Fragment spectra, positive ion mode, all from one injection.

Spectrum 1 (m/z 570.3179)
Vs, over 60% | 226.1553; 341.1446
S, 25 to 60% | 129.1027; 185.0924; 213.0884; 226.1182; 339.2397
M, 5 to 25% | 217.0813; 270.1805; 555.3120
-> Small ions: 129.1027 C6H13N2O+. No confident formula. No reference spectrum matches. Retention 224 s.

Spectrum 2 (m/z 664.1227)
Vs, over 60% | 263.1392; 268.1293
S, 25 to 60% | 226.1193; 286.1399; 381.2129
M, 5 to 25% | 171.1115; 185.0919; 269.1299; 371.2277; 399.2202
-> No confident formula. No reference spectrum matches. Retention 224 s.

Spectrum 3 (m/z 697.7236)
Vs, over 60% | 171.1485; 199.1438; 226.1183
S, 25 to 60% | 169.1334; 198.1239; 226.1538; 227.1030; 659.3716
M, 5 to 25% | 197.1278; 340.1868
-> No confident formula. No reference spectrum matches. Retention 223 s.

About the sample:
Organism or sample type: Homo sapiens
Acquired on: maXis
Clinical group: healthy
Method: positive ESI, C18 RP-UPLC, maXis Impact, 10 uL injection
Material: breast milk
Extract: methanol-water (4:1)
